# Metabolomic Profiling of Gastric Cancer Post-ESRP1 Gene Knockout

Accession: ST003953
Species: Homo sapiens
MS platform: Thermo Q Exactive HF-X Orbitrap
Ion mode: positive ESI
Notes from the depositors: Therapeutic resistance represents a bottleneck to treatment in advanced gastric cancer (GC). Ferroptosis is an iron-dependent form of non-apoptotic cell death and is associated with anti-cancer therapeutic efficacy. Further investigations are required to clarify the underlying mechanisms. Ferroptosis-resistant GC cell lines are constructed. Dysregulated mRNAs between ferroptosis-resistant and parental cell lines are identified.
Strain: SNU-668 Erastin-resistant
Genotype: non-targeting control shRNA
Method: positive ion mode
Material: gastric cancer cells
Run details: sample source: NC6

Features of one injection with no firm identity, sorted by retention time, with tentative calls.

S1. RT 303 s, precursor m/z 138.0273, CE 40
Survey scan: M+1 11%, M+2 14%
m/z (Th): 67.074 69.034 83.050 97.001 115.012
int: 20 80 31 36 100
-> Probably not a sample metabolite as such: magnesium adduct ion, MgC4H6N2O2+. This scan alone may not settle the call.

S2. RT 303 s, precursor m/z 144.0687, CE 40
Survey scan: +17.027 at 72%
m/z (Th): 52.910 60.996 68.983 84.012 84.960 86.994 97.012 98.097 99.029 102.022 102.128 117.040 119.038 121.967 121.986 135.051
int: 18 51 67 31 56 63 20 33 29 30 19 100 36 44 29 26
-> Mass differences fit C3H6 to 102.022.

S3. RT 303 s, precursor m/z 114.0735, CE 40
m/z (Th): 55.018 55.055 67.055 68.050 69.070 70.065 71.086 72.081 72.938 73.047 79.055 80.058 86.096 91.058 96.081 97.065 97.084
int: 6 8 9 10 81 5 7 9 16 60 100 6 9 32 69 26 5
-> Unknown. The spectrum may be mixed.

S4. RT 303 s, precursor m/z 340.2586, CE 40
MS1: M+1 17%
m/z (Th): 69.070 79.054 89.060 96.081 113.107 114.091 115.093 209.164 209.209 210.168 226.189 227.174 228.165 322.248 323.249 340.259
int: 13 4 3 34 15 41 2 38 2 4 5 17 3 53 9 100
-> [M+H]+ of C18H33N3O3, probably O=C1CCCCCNC(=O)CCCCCNC(=O)CCCCCN1. Class: Lactams.
Possible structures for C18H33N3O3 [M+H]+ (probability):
O=C1CCCCCNC(=O)CCCCCNC(=O)CCCCCN1 (0.75)
not listed (0.25)
Fragment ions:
340.259: C18H34N3O3+ (precursor)
322.248: C18H32N3O2+ loss of H2O
209.164: C12H21N2O+
114.091: C6H12NO+
113.107: C6H13N2+
96.081: C6H10N+
79.054: C6H7+
69.070: C5H9+

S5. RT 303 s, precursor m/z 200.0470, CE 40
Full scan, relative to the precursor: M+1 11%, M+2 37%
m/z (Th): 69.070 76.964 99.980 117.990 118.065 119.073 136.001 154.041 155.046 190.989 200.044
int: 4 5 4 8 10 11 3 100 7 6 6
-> [M+H]+ of C9H10ClNO2; best candidate, uncertain: Fenclonine, NC(Cc1ccc(Cl)cc1)C(=O)O.
Possible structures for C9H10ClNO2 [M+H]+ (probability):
Fenclonine, NC(Cc1ccc(Cl)cc1)C(=O)O (0.54)
2-Chloro-phenylalanine, NC(Cc1ccccc1Cl)C(=O)O (0.07)
3-chloro-phenylalanine, NC(Cc1cccc(Cl)c1)C(=O)O (0.05)
not listed (0.34)
Fragment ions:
154.041: C8H9ClN+ loss of CH2O2
119.073: C8H9N+•
118.065: C8H8N+ loss of CH3ClO2

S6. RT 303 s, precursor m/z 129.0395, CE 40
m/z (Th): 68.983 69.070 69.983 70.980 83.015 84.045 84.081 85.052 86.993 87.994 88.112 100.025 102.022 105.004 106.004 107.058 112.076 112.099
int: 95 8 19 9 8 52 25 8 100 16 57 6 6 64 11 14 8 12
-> Probably not a sample metabolite as such: magnesium adduct ion, MgC4H9O3+. The spectrum may be mixed.

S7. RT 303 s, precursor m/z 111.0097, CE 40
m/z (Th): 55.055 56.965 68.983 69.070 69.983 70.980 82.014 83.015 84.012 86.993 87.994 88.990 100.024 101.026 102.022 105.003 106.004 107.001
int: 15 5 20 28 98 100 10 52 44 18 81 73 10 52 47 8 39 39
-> Mass differences fit CO to 83.015. The spectrum may be mixed.

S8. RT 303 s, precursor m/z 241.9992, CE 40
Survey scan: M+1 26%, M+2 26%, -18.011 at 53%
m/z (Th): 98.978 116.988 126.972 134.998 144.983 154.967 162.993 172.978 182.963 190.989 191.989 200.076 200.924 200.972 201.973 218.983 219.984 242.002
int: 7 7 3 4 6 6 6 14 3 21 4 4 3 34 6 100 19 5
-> Likely inorganic or metal-containing ion.

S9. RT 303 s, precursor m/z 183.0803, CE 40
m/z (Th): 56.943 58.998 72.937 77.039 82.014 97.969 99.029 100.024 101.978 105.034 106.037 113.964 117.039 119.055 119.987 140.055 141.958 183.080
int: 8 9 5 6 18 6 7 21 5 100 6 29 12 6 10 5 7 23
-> [M+H]+ of C13H10O, probably Benzophenone, O=C(c1ccccc1)c1ccccc1. The spectrum may be mixed.
Possible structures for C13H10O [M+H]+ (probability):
Benzophenone, O=C(c1ccccc1)c1ccccc1 (0.87)
not listed (0.13)
Fragment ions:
183.080: C13H11O+ (precursor)
105.034: C7H5O+ benzoyl
77.039: C6H5+ phenyl

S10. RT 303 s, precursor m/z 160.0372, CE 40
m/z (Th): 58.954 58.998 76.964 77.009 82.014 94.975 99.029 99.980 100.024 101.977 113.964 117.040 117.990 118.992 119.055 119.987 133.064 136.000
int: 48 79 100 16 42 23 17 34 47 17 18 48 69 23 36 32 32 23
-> Mass differences fit C3H6 to 117.990. The spectrum may be mixed.

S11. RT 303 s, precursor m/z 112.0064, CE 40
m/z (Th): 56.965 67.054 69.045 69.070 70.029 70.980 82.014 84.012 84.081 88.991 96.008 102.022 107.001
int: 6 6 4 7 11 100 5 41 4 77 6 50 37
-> Probably not a sample metabolite as such: calcium adduct ion, CaC3H6NO+.

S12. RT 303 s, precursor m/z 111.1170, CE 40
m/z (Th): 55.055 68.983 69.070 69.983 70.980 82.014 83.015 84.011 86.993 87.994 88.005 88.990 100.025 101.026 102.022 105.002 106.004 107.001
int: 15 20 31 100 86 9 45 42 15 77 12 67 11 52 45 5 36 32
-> Mass differences fit C3H6 to 69.070. Small ions: 69.070 C5H9+, 55.055 C4H7+. The spectrum may be mixed.

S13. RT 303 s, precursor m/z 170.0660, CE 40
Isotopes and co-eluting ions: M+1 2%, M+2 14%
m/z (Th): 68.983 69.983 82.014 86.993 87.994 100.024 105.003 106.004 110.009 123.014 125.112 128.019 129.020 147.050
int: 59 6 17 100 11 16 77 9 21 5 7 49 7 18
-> Probably not a sample metabolite as such: magnesium adduct ion, MgC6H12NO3+.

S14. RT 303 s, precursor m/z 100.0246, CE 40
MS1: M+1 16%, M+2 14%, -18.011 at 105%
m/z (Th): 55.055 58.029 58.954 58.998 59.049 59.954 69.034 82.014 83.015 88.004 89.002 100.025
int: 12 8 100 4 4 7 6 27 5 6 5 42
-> Mass differences fit H2O to 82.014.

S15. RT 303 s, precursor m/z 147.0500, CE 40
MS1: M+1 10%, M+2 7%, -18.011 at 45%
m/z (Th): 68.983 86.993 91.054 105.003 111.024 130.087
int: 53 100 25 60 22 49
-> Probably not a sample metabolite as such: magnesium adduct ion, MgC4H11O4+.

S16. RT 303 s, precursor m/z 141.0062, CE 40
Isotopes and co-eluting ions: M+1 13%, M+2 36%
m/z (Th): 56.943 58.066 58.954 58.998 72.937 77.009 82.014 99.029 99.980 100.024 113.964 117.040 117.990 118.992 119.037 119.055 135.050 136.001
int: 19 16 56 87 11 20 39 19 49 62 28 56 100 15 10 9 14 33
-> Probably not a sample metabolite as such: magnesium adduct ion, MgC4H6N2Cl+.

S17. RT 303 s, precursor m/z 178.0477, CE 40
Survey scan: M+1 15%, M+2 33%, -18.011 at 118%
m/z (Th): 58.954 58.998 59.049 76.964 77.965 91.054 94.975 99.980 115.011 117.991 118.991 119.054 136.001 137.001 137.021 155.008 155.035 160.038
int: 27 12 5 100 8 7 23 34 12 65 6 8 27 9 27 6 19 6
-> Mass differences fit C3H6 to 136.001. Small ions: 91.054 C7H7+, 59.049 C3H7O+.

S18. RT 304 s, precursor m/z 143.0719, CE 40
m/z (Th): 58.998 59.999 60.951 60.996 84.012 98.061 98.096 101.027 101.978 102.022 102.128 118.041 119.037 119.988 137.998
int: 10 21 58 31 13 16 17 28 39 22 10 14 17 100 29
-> No annotation. The spectrum may be mixed.

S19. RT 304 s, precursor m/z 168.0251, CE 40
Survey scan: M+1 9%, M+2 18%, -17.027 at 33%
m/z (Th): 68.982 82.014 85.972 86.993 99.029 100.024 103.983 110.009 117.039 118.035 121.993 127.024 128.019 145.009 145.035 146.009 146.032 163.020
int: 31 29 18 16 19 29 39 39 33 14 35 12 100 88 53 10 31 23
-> Probably not a sample metabolite as such: magnesium adduct ion, MgC4H6N3O3+.

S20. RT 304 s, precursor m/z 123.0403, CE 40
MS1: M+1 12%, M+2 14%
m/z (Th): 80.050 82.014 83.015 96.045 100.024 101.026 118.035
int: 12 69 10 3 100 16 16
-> Probably not a sample metabolite as such: magnesium adduct ion, MgC4H7N2O+.

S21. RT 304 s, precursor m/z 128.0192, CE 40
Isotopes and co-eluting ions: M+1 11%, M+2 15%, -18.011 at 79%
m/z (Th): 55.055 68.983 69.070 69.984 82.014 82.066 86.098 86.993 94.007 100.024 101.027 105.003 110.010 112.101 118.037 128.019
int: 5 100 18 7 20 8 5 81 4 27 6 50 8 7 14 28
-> Probably not a sample metabolite as such: magnesium adduct ion, MgC3H6NO3+.

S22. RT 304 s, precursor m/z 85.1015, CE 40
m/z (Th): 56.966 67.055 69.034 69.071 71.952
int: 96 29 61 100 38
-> Tentative composition C6H13+. The spectrum may be mixed.

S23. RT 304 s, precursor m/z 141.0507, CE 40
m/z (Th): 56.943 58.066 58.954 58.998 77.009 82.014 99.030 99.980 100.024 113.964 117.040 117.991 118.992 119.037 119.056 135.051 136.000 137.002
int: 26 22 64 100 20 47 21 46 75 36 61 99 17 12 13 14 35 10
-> Probably not a sample metabolite as such: magnesium adduct ion, MgC4H9N2O2+. The spectrum may be mixed.

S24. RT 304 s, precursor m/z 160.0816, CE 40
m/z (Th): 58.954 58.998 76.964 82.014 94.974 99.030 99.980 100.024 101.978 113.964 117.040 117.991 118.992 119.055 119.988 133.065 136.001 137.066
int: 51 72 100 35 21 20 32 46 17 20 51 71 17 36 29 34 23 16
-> Probably not a sample metabolite as such: magnesium adduct ion, MgC5H14NO3+. The spectrum may be mixed.

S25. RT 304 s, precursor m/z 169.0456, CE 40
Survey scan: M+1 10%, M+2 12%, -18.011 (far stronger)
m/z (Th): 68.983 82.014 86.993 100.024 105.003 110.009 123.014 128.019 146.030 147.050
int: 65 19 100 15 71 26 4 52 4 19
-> Probably not a sample metabolite as such: magnesium adduct ion, MgC5H9N2O3+.
